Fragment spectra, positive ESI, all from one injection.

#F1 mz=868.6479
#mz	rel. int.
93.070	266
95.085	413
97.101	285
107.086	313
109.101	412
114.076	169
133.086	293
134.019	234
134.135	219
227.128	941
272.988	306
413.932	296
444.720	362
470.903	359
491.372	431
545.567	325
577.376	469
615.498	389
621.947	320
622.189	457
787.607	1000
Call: Low-mass fragments fit 109.101 C8H13+, 107.086 C8H11+, 97.101 C7H13+, 95.085 C7H11+, 93.070 C7H9+. Elutes at 3.6 min. Collision energy 35.

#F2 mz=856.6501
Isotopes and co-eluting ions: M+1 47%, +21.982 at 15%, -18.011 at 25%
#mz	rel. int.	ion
95.085	117	C7H11+
97.101	247	C7H13+
107.085	114	C8H11+
109.101	194	C8H13+
125.096	341	C8H13O+
171.102	147	C9H15O3+
189.112	290	C9H17O4+
227.128	1000	C12H19O4+
277.216	305	C18H29O2+
339.290	156	C21H39O3+
399.239	481	C21H35O7+
405.264	103	C24H37O5+
421.259	132	C24H37O6+
439.270	598	C24H39O7+
491.374	359	C30H51O5+
493.390	260	C30H53O5+
509.384	930	C30H53O6+
521.348	354
533.420	343	C33H57O5+
539.358	183	C30H51O8+
615.498	201
633.509	126	C39H69O6+
663.483	472
679.477	133
687.520	135
703.515	402
785.593	124	C48H81O8+ loss of H9NO3
803.602	185	C48H83O9+ loss of 2 H2O + NH3
Call: Tentative composition C48H90NO11+. Elutes at 3.6 min. Collision energy 35.

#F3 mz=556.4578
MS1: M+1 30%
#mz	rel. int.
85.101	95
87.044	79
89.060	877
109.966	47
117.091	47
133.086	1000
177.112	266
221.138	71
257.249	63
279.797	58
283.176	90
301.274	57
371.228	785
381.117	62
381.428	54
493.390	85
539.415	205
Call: Low-mass fragments fit 89.060 C4H9O2+, 87.044 C4H7O2+, 85.101 C6H13+. Elutes at 3.5 min. Collision energy 35.

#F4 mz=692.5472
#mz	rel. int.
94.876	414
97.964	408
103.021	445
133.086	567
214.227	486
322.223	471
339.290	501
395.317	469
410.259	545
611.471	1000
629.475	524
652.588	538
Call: Tentative composition C41H74NO7+. This scan alone may not settle the call. The spectrum may be mixed. Elutes at 3.5 min. Collision energy 35.

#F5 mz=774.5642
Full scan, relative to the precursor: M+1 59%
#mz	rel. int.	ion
86.096	61	C5H12N+
125.000	56	C2H6O4P+
184.073	1000	C5H15NO4P+
756.554	260	C42H79NO8P+ loss of H2O
774.557	51	precursor
Call: Likely the lipid PC 34:2;O (C42H80NO9P, [M+H]+). Elutes at 3.6 min. Collision energy 35.

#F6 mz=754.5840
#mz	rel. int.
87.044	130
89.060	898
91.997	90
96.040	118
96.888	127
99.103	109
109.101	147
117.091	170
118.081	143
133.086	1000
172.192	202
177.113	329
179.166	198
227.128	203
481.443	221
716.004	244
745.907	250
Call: Low-mass fragments fit 117.091 C6H13O2+, 109.101 C8H13+, 89.060 C4H9O2+, 87.044 C4H7O2+. The spectrum may be mixed. Elutes at 3.6 min. Collision energy 35.

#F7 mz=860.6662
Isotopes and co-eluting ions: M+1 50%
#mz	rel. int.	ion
90.063	126
97.101	94	C7H13+
111.117	75	C8H15+
117.091	143	C6H13O2+
131.070	82	C6H11O3+
133.086	1000
134.089	145
161.117	103	C8H17O3+
177.112	475	C8H17O4+
178.115	110
184.073	106	C9H12O4+•
221.138	168	C10H21O5+
265.164	71	C12H25O6+
297.315	62	C20H41O+
298.319	57
309.190	59	C14H29O7+
341.342	193	C22H45O2+
342.345	158
353.230	185
385.368	130	C24H49O3+
386.371	145
531.365	95
579.348	165
579.624	59
592.360	64
673.501	250
831.208	58
844.644	514
Call: [M+NH4]+ of C44H90O14; a weak lead is CCCCCCCCCCCCCCCCCCOCCOCCOCCOCCOCCOCCOCCOCCOCCOCCOCCOCCOCCO or something close to it. Elutes at 3.6 min. Collision energy 35.
Candidates for C44H90O14 [M+NH4]+, with the chance of each: CCCCCCCCCCCCCCCCCCOCCOCCOCCOCCOCCOCCOCCOCCOCCOCCOCCOCCOCCO (0.53); not listed (0.47)

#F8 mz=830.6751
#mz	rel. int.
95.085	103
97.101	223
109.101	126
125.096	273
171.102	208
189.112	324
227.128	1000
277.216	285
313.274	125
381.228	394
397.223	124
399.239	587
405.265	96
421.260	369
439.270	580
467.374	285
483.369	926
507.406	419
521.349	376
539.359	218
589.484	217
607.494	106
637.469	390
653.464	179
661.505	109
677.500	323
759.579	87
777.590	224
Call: Low-mass fragments fit 171.102 C9H15O3+, 125.096 C8H13O+, 109.101 C8H13+, 97.101 C7H13+, 95.085 C7H11+. The spectrum may be mixed. Elutes at 3.5 min. Collision energy 35.

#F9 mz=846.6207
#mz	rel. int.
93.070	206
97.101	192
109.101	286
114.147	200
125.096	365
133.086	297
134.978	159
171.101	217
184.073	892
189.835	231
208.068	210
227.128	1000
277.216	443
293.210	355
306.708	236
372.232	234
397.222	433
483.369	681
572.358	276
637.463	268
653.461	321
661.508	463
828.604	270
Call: Low-mass fragments fit 125.096 C8H13O+, 109.101 C8H13+, 97.101 C7H13+, 93.070 C7H9+. Elutes at 3.5 min. Collision energy 35.

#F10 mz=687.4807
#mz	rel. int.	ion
81.070	125	C6H9+
83.085	49	C6H11+
87.044	116	C4H7O2+
89.060	406
93.070	45	C7H9+
95.085	104	C7H11+
97.101	60	C7H13+
107.085	62	C8H11+
109.101	153	C8H13+
121.101	68	C9H13+
133.086	300
177.112	134
221.138	70
227.127	100	C12H19O4+
229.143	161	C12H21O4+
230.147	76
278.220	47
339.290	232	C21H39O3+
340.294	316
349.199	56
493.390	250	C30H53O5+
494.393	654
533.420	80	C33H57O5+
534.423	328
537.107	44
616.502	226
634.512	176
687.479	1000	precursor
Call: Tentative composition C39H68NaO8+. This spectrum alone may not be enough to confirm it. Elutes at 3.5 min. Collision energy 35.

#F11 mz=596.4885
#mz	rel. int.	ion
85.101	89	C6H13+
87.044	118	C4H7O2+
89.060	1000
101.994	58
119.136	56
133.086	523
140.920	62
155.099	73
169.165	61
177.112	192
199.125	99
213.754	57
221.140	72
246.812	64
257.210	66	C15H29O3+
277.216	97	C18H29O2+
311.758	53
327.201	112
339.290	55	C21H39O3+
351.253	140	C21H35O4+
533.420	627	C33H57O5+ loss of C2H9NO
579.482	186	C35H65NO5+•
Call: Tentative composition C35H66NO6+. This spectrum alone may not be enough to confirm it. The spectrum may be mixed. Elutes at 3.6 min. Collision energy 35.

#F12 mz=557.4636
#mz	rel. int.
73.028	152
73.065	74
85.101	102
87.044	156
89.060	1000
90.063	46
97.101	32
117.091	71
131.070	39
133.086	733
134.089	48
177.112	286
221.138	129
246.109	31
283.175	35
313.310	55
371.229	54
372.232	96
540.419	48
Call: Low-mass fragments fit 117.091 C6H13O2+, 89.060 C4H9O2+, 87.044 C4H7O2+, 85.101 C6H13+, 73.065 C4H9O+, 73.028 C3H5O2+. The spectrum may be mixed. Elutes at 3.6 min. Collision energy 35.

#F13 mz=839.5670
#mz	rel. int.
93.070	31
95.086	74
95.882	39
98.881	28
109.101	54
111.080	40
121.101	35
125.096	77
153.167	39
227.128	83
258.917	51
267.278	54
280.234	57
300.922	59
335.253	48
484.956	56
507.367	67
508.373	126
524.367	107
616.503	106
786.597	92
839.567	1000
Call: Low-mass fragments fit 125.096 C8H13O+, 121.101 C9H13+, 111.080 C7H11O+, 109.101 C8H13+, 95.086 C7H11+, 93.070 C7H9+. Elutes at 3.6 min. Collision energy 35.

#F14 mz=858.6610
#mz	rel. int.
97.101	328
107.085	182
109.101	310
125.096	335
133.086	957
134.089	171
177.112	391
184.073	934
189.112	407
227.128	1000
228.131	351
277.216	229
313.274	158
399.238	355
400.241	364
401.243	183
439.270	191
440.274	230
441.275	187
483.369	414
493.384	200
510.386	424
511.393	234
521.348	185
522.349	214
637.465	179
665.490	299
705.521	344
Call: Low-mass fragments fit 125.096 C8H13O+, 109.101 C8H13+, 107.085 C8H11+, 97.101 C7H13+. The spectrum may be mixed. Elutes at 3.6 min. Collision energy 35.

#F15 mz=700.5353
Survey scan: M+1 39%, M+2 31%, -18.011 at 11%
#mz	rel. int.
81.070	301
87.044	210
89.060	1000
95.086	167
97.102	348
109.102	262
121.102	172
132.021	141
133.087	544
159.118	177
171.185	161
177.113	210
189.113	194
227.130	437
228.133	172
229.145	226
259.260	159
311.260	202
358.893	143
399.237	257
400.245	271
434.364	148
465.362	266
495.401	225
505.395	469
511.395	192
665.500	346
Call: Low-mass fragments fit 171.185 C10H23N2+, 109.102 C8H13+, 97.102 C7H13+, 95.086 C7H11+, 89.060 C4H9O2+, 87.044 C4H7O2+, 81.070 C6H9+. Elutes at 3.6 min. Collision energy 35.

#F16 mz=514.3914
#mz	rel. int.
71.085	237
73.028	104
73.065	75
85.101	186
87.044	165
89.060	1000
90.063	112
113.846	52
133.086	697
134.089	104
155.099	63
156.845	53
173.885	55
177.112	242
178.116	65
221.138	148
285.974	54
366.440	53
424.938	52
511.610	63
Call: Low-mass fragments fit 89.060 C4H9O2+, 87.044 C4H7O2+, 85.101 C6H13+, 73.065 C4H9O+, 73.028 C3H5O2+, 71.085 C5H11+. Elutes at 3.6 min. Collision energy 35.

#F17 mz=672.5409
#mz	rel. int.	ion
81.070	65	C6H9+
83.086	73	C6H11+
85.101	47	C6H13+
89.060	75
95.085	54	C7H11+
97.101	180	C7H13+
107.085	52	C8H11+
109.101	268	C8H13+
125.096	249	C8H13O+
133.086	77
155.107	47	C9H15O2+
171.101	79	C9H15O3+
173.117	52	C9H17O3+
189.112	292	C9H17O4+
227.128	891	C12H19O4+
229.144	34
239.237	32
241.216	34
313.274	33
381.228	427
399.238	1000
459.281	49
467.374	614	C28H51O5+
483.369	539	C28H51O6+
637.468	679
Call: Tentative composition C38H74NO8+. This spectrum alone may not be enough to confirm it. The spectrum may be mixed. Elutes at 3.6 min. Collision energy 35.
Candidates for C38H70O8 [M+NH4]+, with the chance of each: CCCCCCCCCCCCCCCCCCc1ccc(OCCOCCOCCOCCOCCOCCOCCO)cc1 (0.16); not listed (0.84)

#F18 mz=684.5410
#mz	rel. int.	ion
81.070	167	C6H9+
83.085	162	C6H11+
85.101	88	C6H13+
87.044	95	C4H7O2+
89.060	250
93.070	123	C7H9+
95.085	194	C7H11+
97.101	176	C7H13+
107.085	76	C8H11+
109.101	320	C8H13+
121.101	126	C9H13+
133.086	202
173.117	97	C9H17O3+
177.112	89
227.128	215	C12H19O4+
229.143	224	C12H21O4+
277.217	115	C18H29O2+
313.274	156	C19H37O3+
339.290	537	C21H39O3+
387.239	122	C20H35O7+
413.255	164
493.389	1000	C30H53O5+
497.384	109	C29H53O6+
533.420	422
605.480	76
615.499	223
633.509	224
651.481	173
Call: Tentative composition C39H74NO8+. This ion alone may not settle the call. The spectrum may be mixed. Elutes at 3.6 min. Collision energy 35.

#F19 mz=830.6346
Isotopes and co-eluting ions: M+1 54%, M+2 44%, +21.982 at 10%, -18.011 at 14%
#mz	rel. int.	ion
97.101	196	C7H13+
107.085	107	C8H11+
109.101	154	C8H13+
125.096	340	C8H13O+
171.102	88	C9H15O3+
189.112	476	C9H17O4+
227.128	1000	C12H19O4+
277.216	232	C18H29O2+
313.274	141	C19H37O3+
381.228	336	C21H33O6+
397.223	160	C21H33O7+
399.238	583	C21H35O7+
405.264	121	C24H37O5+
421.260	234
439.270	431	C24H39O7+
467.374	359	C28H51O5+
483.369	892	C28H51O6+
507.405	282	C31H55O5+
521.348	312
539.357	146
589.482	202
607.495	107	C37H67O6+
637.468	483
653.463	141
661.504	106
677.499	280
759.578	114	C46H79O8+ loss of H9NO3
777.587	175	C46H81O9+ loss of 2 H2O + NH3
Call: Tentative composition C46H88NO11+. Elutes at 3.6 min. Collision energy 35.

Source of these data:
Species: Homo sapiens
MS platform: Obitrap ID-X Tribrid
Study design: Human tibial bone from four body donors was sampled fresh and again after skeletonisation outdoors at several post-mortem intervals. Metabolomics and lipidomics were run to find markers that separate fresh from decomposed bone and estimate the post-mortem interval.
Run details: clinical group: deceased body donor; method: reversed-phase C18, positive ESI, lipidomics; time: 2-10 days (fresh, pre-placement); decomposition stage: Fresh; material: tibial bone
Study: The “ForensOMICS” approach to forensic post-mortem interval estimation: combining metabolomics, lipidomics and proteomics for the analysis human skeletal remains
